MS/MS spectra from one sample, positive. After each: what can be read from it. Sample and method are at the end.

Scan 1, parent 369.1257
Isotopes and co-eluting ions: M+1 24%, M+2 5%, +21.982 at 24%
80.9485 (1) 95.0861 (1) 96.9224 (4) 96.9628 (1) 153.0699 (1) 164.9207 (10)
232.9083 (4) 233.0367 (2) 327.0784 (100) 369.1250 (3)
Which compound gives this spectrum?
Tentatively 2-Isopropylphenyl diphenyl phosphate, CC(C)c1ccccc1OP(=O)(Oc1ccccc1)Oc1ccccc1 (C21H21O4P, [M+H]+). It comes off at 22.9 min. Energy setting: 27.5.

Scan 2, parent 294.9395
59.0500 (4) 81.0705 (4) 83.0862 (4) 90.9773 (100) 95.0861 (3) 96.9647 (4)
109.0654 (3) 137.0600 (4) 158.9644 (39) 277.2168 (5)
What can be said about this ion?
Likely salt cluster ion: C4O4F6Na3+. This scan alone may not settle the call. The spectrum may be mixed. It comes off at 22.9 min. Energy setting: 27.5.

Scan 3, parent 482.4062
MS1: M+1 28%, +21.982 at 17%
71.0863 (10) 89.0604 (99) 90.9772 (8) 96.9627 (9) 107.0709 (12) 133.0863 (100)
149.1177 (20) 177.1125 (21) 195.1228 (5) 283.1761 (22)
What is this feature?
C25H56NO7+; most likely C25H52O7 as [M+NH4]+. No structure assigned. It comes off at 22.9 min. Energy setting: 27.5.
Fragment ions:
283.1761 C12H27O7+
195.1228 C8H19O5+
149.1177 C7H17O3+
107.0709 C4H11O3+
71.0863 C5H11+
Candidates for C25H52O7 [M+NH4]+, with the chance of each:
CCCCCCCCCCCCCOCCOCCOCCOCCOCCOCCO 0.24
CCCCCCCCCCCC(C)OCCOCCOCCOCCOCCOCCO (in silico) 0.08
other 0.68

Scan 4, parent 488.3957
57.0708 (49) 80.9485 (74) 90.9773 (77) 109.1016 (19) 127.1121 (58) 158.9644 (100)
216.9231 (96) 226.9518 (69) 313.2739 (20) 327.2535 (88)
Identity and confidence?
The ion is C27H54NO6+. Much of the strong signal is not assigned to this ion. The spectrum may be mixed. It comes off at 22.9 min. Energy setting: 27.5.

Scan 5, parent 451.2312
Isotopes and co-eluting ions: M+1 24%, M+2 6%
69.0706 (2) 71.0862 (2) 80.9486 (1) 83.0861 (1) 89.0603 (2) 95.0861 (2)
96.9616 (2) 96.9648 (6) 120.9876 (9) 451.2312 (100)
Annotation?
The ion is C22H36NaO8+. This ion alone may not settle the call. It comes off at 22.9 min. Energy setting: 27.5.

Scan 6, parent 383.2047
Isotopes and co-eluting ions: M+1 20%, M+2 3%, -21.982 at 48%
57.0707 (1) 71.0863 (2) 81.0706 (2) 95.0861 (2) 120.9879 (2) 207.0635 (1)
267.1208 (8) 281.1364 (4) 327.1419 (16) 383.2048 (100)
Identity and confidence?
[M+Na]+ of C18H32O7, probably Tributyl citrate, CCCCOC(=O)CC(O)(CC(=O)OCCCC)C(=O)OCCCC. Class: Carboxylic acids and derivatives. It comes off at 23.0 min. Energy setting: 27.5.
Fragment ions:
383.2048 C18H32NaO7+ precursor
327.1419 C14H24NaO7+
281.1364 C13H22NaO5+
267.1208 C12H20NaO5+
207.0635 C9H12NaO4+
95.0861 C7H11+
81.0706 C6H9+
71.0863 C5H11+
57.0707 C4H9+ (piece *CCCC)
Candidates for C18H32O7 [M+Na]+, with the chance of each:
Tributyl citrate, CCCCOC(=O)CC(O)(CC(=O)OCCCC)C(=O)OCCCC 0.87
tris(2-methylpropyl) 2-hydroxypropane-1,2,3-tricarboxylate, CC(C)COC(=O)CC(O)(CC(=O)OCC(C)C)C(=O)OCC(C)C 0.06
other 0.07

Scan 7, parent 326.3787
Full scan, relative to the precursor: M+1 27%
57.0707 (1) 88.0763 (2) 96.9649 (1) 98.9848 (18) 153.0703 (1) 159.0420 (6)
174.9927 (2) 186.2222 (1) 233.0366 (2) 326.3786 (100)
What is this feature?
Ion formula probably C22H48N+. It comes off at 23.0 min. Energy setting: 27.5.

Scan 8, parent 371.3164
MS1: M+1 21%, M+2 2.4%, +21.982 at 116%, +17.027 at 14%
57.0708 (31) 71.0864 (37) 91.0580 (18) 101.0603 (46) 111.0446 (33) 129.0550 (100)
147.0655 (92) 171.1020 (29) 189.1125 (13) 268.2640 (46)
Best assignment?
Tentatively Di(2-ethylhexyl) adipate, CCCCC(CC)COC(=O)CCCCC(=O)OCC(CC)CCCC (C22H42O4, [M+H]+). Class: Fatty Acyls. It comes off at 23.0 min. Energy setting: 27.5.
Fragment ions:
189.1125 C9H17O4+
171.1020 C9H15O3+
147.0655 C6H11O4+
129.0550 C6H9O3+
111.0446 C6H7O2+
101.0603 C5H9O2+
71.0864 C5H11+
57.0708 C4H9+
Candidates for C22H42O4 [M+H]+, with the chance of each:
Di(2-ethylhexyl) adipate, CCCCC(CC)COC(=O)CCCCC(=O)OCC(CC)CCCC 0.68
Dioctyl adipate, CCCCCCCCOC(=O)CCCCC(=O)OCCCCCCCC 0.08
other 0.24

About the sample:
Organism: Homo sapiens
Acquired on: Thermo Q Exactive Orbitrap
Run details: material: adipose tissue; clinical group: healthy; extract: acetonitrile phase (polar lipids); extraction phase: ACN; sample source: Abdominal WAT
Title: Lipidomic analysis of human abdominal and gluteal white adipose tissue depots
